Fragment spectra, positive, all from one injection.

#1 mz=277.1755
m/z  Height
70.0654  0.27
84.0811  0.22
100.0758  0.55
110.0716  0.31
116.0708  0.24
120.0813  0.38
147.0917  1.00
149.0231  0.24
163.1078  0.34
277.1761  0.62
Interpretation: Candidate ion formulas, none certain: C12H25N2O5+ (88% of fragment height). Top candidate: [M+H]+ of C12H24N2O5. Under C12H25N2O5+: fragments: 163.1078 C6H15N2O3+, 149.0231 C8H5O3+, 147.0917 C9H11N2+, 120.0813 C8H10N+, 116.0708 C5H10NO2+, 100.0758 C5H10NO+, 84.0811 C5H10N+, 70.0654 C4H8N+. Retention time: 1.1 min.

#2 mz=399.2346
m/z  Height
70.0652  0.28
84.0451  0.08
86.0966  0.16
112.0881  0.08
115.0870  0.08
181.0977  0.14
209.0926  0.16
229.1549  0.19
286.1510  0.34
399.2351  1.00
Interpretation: Probably not a sample metabolite as such: magnesium adduct ion, MgC18H35N2O6+. Estimated probability 0.51. Retention time: 1.5 min.

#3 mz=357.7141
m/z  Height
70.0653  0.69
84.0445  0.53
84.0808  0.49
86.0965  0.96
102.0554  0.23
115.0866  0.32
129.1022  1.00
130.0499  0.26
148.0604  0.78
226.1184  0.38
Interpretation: Small ions: 130.0499 C5H8NO3+, 115.0866 C5H11N2O+, 102.0554 C4H8NO2+, 86.0965 C5H12N+, 84.0808 C5H10N+, 84.0445 C4H6NO+, 70.0653 C4H8N+. Possible markers: 86.0965 (leucine or isoleucine immonium), 84.0808 (lysine or pipecolate immonium), 84.0445 (glutamate or glutamine fragment). Retention time: 1.8 min.

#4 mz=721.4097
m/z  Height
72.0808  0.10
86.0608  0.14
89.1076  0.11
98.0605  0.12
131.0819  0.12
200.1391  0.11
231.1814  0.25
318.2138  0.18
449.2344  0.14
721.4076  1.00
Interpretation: Small ions: 98.0605 C5H8NO+, 89.1076 C4H13N2+, 86.0608 C4H8NO+, 72.0808 C4H10N+. Retention time: 2.0 min.

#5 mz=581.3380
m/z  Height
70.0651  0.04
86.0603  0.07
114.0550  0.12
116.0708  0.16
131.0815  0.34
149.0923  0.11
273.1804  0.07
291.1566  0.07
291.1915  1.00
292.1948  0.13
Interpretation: Small ions: 116.0708 C5H10NO2+, 114.0550 C5H8NO2+, 86.0603 C4H8NO+. Retention time: 3.0 min.

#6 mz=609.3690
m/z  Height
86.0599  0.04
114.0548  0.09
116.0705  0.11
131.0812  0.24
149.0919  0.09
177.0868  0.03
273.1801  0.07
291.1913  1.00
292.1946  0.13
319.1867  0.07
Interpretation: Small ions: 116.0705 C5H10NO2+, 114.0548 C5H8NO2+. Retention time: 4.3 min.

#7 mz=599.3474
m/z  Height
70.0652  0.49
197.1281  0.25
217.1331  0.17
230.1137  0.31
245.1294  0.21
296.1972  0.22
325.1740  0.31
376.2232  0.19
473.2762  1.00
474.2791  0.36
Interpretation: Small ions: 70.0652 C4H8N+. Possible markers: 70.0652 (proline immonium). Retention time: 7.3 min.

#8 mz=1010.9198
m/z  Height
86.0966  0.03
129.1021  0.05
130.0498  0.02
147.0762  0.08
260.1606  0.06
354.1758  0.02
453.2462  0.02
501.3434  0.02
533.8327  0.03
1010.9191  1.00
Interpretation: Small ions: 130.0498 C5H8NO3+, 86.0966 C5H12N+. Possible markers: 86.0966 (leucine or isoleucine immonium). Retention time: 8.4 min.

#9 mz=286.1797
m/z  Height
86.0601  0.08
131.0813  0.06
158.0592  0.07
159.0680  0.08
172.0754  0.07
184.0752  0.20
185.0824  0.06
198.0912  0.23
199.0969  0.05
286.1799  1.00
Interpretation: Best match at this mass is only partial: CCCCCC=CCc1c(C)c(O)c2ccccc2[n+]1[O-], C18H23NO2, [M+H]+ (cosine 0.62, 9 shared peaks). Candidate ion formulas, none certain: C18H24NO2+ (70% of fragment height). Top candidate: [M+H]+ of C18H23NO2. Under C18H24NO2+: assigned ions: 198.0912 C13H12NO+, 184.0752 C12H10NO+, 172.0754 C11H10NO+, 158.0592 C10H8NO+, 86.0601 C4H8NO+. Retention time: 10.2 min.

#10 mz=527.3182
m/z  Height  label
169.0483  0.03  C8H9O4+
187.0574  0.04  C6H12NaO5+
211.1308  0.29  C10H20NaO3+
357.1889  0.08
381.2624  0.11
527.3187  1.00  C26H48NaO9+ (precursor)
Interpretation: Likely Rha-C10-C10, CCCCCCCC(CC(=O)O)OC(=O)CC(CCCCCCC)OC1OC(C)C(O)C(O)C1O or a close isomer (C26H48O9, [M+Na]+). Likely class: Fatty Acyls. Estimated probability 0.80. Retention time: 12.7 min.
Structure candidates for C26H48O9 [M+Na]+, most likely first: 0.80 Rha-C10-C10, CCCCCCCC(CC(=O)O)OC(=O)CC(CCCCCCC)OC1OC(C)C(O)C(O)C1O; 0.20 none of these

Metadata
Organism: Burkholderia cenocepacia
Mass spectrometer: impact II
Sample metadata: extract: C18 SPE; method: positive mode, impact II; strain: K56-2; medium: M9 minimal medium; genotype: hmgA mutant (pyomelanin-producing)
Data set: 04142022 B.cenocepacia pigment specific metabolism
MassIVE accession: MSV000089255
